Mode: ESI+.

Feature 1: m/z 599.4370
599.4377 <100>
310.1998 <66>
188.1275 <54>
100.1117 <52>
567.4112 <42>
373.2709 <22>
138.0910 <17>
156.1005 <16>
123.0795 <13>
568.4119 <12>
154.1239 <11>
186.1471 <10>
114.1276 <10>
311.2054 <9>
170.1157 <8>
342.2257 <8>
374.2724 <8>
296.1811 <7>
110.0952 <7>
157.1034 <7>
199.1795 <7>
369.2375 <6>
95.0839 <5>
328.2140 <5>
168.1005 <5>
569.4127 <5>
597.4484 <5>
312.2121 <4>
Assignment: Likely CCC(C)C(C(CC(=O)N1CCCC1C(OC)C(C)C(=O)O)OC)N(C)C(=O)C(NC(=O)C(C(C)C)N(C)C)C(C)C or a close isomer (C31H58N4O7, [M+H]+). Class: Peptidomimetics. Confidence 0.70. tR 171 s.
Structure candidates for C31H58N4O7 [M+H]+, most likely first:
- CCC(C)C(C(CC(=O)N1CCCC1C(OC)C(C)C(=O)O)OC)N(C)C(=O)C(NC(=O)C(C(C)C)N(C)C)C(C)C 0.70
- CCC(C)C(C(CC(=O)N1CCCC1C(C)(COC)C(=O)O)OC)N(C)C(=O)C(NC(=O)C(C(C)C)N(C)C)C(C)C 0.07
- none of these 0.23
Peaks:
- 100.1117 C6H14N+
- 114.1276 C7H16N+
- 123.0795 C8H11O+
- 138.0910 C8H12NO+
- 188.1275 C9H18NO3+
- 199.1795 C11H23N2O+
- 296.1811 C11H26N3O6+
- 312.2121 C12H30N3O6+
- 369.2375 C19H33N2O5+
- 373.2709 C19H37N2O5+
- 567.4112 C30H55N4O6+ loss of CH4O
- 599.4377 C31H59N4O7+ (precursor)

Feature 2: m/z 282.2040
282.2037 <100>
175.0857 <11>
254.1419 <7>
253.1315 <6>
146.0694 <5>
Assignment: The ion is C14H29NNaO3+. This ion alone may not settle the call. tR 179 s.

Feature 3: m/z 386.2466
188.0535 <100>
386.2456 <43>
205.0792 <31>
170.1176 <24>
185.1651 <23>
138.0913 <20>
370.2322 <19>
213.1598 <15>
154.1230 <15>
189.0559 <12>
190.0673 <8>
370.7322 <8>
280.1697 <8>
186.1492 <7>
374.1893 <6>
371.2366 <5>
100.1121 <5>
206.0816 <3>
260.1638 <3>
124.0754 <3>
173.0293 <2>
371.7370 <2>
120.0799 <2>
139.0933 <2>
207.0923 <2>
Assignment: Low-mass fragments fit 154.1230 C9H16NO+, 100.1121 C6H14N+. Candidate ion formulas, none certain: C19H36N3O3S+ 0.08. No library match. tR 182 s.

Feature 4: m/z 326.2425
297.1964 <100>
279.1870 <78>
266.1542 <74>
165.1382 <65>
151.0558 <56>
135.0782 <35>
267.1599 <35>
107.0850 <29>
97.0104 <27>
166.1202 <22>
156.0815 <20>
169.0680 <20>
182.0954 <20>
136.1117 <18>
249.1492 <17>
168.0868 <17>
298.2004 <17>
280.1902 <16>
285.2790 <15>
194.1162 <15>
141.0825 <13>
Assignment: Low-mass fragments fit 165.1382 C10H17N2+, 136.1117 C9H14N+, 107.0850 C8H11+. No confident formula. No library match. tR 194 s.

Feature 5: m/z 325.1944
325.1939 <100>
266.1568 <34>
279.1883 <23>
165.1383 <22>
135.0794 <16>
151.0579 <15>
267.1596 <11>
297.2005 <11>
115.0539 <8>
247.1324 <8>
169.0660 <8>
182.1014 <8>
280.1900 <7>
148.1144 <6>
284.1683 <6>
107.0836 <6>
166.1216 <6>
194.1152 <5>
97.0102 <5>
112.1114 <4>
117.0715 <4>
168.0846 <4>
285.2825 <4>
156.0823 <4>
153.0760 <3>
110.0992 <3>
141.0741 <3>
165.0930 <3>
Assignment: Ion formula probably C17H29N2O2S+. Confidence 0.58. tR 195 s.
Peaks:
- 97.0102 C5H5S+
- 112.1114 C7H14N+
- 115.0539 C9H7+
- 135.0794 C9H11O+
- 141.0741 C8H13S+
- 148.1144 C7H18NS+
- 151.0579 C9H11S+
- 165.1383 C10H17N2+
- 166.1216 C10H16NO+
- 168.0846 C9H14NS+
- 266.1568 C15H24NOS+ loss of C2H5NO
- 279.1883 C16H27N2S+ loss of CH2O2
- 284.1683 C15H26NO2S+ loss of C2H3N
- 297.2005 C16H29N2OS+ loss of CO
- 325.1939 C17H29N2O2S+ (precursor)

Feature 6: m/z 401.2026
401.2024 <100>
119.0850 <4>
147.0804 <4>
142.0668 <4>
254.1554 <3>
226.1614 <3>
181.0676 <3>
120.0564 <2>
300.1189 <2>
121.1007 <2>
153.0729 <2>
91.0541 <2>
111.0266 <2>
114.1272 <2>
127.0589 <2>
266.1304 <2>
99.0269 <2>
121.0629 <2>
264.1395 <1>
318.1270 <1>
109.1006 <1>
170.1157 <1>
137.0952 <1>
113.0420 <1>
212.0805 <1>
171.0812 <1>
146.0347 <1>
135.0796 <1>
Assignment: Low-mass fragments fit 121.1007 C9H13+, 119.0850 C9H11+, 114.1272 C7H16N+, 109.1006 C8H13+, 91.0541 C7H7+. No confident formula. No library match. tR 198 s.

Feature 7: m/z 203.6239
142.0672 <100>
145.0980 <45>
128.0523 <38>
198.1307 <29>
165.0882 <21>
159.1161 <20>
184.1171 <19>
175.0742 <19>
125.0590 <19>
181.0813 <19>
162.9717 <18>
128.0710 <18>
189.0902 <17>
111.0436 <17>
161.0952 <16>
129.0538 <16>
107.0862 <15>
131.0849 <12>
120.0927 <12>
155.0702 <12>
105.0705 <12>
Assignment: No confident formula. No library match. tR 203 s.

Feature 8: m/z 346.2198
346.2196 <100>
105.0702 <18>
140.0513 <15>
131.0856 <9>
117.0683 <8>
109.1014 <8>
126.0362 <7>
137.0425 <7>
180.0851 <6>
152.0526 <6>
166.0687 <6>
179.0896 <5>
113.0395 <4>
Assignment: Low-mass fragments fit 131.0856 C10H11+, 113.0395 C9H5+, 109.1014 C8H13+, 105.0702 C8H9+. No confident formula. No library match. tR 209 s.

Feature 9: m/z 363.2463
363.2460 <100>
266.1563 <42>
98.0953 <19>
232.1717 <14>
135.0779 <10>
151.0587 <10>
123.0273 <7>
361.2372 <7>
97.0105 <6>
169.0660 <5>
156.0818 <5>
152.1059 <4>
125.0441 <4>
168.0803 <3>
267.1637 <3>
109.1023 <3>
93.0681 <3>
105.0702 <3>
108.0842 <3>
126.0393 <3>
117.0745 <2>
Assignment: C21H35N2OS+; most likely C21H34N2OS as [M+H]+. No structure assigned. Confidence 0.79. tR 261 s.
Peaks:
- 97.0105 C5H5S+
- 98.0953 C6H12N+
- 105.0702 C8H9+
- 123.0273 C7H7S+
- 152.1059 C9H14NO+
- 156.0818 C11H10N+
- 168.0803 C12H10N+
- 232.1717 C12H26NOS+
- 266.1563 C15H24NOS+ loss of C6H11N
- 363.2460 C21H35N2OS+ (precursor)

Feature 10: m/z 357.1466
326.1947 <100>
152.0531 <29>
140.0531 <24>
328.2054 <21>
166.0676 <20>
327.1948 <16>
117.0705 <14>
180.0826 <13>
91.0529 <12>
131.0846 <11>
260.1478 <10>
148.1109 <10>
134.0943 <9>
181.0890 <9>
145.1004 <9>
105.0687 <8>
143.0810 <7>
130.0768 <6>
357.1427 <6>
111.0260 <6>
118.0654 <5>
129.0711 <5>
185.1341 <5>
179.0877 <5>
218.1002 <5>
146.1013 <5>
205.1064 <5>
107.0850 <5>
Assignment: Low-mass fragments fit 145.1004 C11H13+, 143.0810 C6H11N2O2+, 118.0654 C8H8N+, 117.0705 C9H9+. No confident formula. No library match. tR 289 s.

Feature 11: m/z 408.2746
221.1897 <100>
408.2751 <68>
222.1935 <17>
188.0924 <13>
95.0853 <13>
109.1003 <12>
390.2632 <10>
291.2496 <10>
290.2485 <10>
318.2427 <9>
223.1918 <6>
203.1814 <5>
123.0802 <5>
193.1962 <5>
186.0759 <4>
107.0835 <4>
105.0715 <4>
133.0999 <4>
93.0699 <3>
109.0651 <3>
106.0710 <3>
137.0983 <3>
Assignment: Ion formula probably C23H38NO5+. Confidence 0.51. tR 401 s.
Peaks:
- 95.0853 C7H11+
- 109.1003 C8H13+
- 123.0802 C8H11O+
- 188.0924 C8H14NO4+
- 193.1962 C14H25+
- 221.1897 C15H25O+
- 290.2485 C19H32NO+
- 318.2427 C20H32NO2+ loss of C3H6O3
- 390.2632 C23H36NO4+ loss of H2O
- 408.2751 C23H38NO5+ (precursor)

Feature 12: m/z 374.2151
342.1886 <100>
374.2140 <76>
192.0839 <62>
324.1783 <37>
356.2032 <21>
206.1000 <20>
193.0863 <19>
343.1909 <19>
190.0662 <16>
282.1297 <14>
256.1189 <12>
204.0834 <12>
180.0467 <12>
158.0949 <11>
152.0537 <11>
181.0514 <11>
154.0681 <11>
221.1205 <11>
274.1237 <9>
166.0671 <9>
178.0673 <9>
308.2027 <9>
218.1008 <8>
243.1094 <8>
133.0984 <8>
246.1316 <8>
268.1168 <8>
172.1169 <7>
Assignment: Ion formula probably C22H32NO2S+. Confidence 0.77. tR 462 s.
Peaks:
- 152.0537 C8H10NS+
- 154.0681 C8H12NS+
- 178.0673 C10H12NS+
- 180.0467 C9H10NOS+
- 181.0514 C12H7NO+•
- 190.0662 C14H8N+
- 192.0839 C11H14NS+
- 204.0834 C12H14NS+
- 206.1000 C12H16NS+
- 218.1008 C13H16NS+
- 246.1316 C15H20NS+
- 324.1783 C21H26NS+ loss of CH6O2
- 342.1886 C21H28NOS+ loss of CH4O
- 356.2032 C22H30NOS+ loss of H2O
- 374.2140 C22H32NO2S+ (precursor)

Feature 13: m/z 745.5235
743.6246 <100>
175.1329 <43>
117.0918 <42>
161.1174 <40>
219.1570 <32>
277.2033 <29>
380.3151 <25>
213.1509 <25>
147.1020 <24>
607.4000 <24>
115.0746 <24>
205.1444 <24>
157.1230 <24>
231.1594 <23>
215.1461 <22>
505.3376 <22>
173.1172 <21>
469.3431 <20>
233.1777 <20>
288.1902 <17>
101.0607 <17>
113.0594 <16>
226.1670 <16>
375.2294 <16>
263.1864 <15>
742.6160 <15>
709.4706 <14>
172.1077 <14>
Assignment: Low-mass fragments fit 157.1230 C9H17O2+, 147.1020 C7H15O3+, 117.0918 C6H13O2+, 101.0607 C5H9O2+. No confident formula. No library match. tR 529 s.

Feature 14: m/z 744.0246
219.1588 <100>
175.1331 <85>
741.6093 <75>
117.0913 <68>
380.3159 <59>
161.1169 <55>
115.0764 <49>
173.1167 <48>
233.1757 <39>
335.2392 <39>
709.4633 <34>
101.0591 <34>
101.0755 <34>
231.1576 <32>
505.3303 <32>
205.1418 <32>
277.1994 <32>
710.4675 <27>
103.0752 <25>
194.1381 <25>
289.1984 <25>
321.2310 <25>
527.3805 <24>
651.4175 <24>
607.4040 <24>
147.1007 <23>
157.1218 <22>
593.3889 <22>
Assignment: Low-mass fragments fit 117.0913 C6H13O2+, 115.0764 C6H11O2+. No confident formula. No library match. tR 539 s.

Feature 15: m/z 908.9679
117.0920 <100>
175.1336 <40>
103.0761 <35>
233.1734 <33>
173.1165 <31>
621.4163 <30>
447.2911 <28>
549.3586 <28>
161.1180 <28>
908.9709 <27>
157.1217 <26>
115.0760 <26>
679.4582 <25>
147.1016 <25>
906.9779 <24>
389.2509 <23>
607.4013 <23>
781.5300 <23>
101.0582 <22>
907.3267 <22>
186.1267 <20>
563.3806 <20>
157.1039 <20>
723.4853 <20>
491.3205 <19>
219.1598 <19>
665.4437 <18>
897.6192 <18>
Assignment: Low-mass fragments fit 117.0920 C6H13O2+, 115.0760 C6H11O2+, 103.0761 C5H11O2+. No confident formula. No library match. tR 551 s.

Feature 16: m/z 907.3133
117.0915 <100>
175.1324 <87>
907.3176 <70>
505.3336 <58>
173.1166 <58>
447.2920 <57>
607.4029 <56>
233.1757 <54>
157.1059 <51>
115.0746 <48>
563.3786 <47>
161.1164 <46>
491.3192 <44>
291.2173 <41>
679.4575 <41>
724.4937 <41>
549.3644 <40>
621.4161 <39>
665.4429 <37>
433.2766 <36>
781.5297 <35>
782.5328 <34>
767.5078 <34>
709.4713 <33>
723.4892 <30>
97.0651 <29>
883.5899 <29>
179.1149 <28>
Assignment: Low-mass fragments fit 117.0915 C6H13O2+, 97.0651 C6H9O+. No confident formula. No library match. tR 578 s.

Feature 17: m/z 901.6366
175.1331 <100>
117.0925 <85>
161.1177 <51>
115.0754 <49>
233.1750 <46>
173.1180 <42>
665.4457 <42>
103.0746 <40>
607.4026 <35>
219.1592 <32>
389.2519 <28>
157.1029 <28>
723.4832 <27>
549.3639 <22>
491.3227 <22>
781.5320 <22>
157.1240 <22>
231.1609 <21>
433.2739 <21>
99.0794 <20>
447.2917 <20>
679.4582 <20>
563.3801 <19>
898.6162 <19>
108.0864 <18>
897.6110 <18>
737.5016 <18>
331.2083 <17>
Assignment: No confident formula. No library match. tR 581 s.

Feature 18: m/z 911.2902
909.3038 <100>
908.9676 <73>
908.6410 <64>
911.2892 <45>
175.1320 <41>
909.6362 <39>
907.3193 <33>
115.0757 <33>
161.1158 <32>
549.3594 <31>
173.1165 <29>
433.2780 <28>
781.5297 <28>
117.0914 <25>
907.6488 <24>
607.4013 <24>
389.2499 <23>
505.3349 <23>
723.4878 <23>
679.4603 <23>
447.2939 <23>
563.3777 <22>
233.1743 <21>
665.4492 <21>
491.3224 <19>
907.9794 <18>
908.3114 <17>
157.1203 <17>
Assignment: Low-mass fragments fit 117.0914 C6H13O2+, 115.0757 C6H11O2+. No confident formula. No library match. tR 585 s.

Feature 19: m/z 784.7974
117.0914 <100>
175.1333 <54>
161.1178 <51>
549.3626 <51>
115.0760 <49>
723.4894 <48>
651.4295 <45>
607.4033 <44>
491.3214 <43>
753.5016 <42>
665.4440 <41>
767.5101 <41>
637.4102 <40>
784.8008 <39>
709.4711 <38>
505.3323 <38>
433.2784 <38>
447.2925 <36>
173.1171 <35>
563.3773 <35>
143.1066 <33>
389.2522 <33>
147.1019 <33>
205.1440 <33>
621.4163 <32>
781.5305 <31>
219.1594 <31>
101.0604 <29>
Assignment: Low-mass fragments fit 147.1019 C7H15O3+, 117.0914 C6H13O2+, 115.0760 C6H11O2+, 101.0604 C5H9O2+. No confident formula. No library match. tR 588 s.

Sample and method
Organism: Cyanobacteria
Acquired on: maXis
Study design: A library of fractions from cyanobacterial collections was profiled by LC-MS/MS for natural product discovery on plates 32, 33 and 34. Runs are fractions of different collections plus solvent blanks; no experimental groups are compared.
Dataset: Cyanobacteria Plate 32 33 34
Repository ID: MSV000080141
